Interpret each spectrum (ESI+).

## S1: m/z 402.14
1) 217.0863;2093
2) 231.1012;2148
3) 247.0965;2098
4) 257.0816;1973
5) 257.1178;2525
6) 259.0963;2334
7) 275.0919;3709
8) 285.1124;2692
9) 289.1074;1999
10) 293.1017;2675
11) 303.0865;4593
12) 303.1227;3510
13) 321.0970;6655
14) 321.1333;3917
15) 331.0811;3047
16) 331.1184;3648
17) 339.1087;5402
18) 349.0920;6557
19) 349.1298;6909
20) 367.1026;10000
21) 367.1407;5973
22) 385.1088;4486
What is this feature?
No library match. No formula scored well. Eluted at 2.9 min.

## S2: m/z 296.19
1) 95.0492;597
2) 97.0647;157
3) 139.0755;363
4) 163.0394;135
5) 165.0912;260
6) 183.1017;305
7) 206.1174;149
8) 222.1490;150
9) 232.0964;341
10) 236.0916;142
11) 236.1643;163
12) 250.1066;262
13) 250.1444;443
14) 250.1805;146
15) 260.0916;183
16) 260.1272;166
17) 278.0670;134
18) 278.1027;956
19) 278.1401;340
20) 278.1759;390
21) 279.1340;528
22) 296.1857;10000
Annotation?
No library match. No formula scored well. Fragments with one fitting formula: 95.0492 C6H7O+. Eluted at 2.9 min.

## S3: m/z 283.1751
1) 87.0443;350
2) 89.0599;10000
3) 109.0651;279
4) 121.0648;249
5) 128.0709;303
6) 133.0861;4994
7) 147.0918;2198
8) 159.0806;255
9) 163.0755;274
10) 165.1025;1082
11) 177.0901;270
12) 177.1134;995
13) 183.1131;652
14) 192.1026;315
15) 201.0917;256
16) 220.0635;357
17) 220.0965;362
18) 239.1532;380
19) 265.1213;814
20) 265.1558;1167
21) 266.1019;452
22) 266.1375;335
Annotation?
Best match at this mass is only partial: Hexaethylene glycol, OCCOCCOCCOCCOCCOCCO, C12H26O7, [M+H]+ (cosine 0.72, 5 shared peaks). No formula scored well. Fragments with one fitting formula: 165.1025 C9H13N2O+, 147.0918 C9H11N2+, 133.0861 C6H13O3+, 89.0599 C4H9O2+. Commonly read as 133.0861 (polyethylene glycol unit), 89.0599 (polyethylene glycol unit), though other structures fit. Eluted at 2.9 min.

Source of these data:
Source given for the study: environmental samples
Instrument: Q Exactive
Extract: solid-phase extraction (PPL)
Setting: coral reef, Moorea
Material: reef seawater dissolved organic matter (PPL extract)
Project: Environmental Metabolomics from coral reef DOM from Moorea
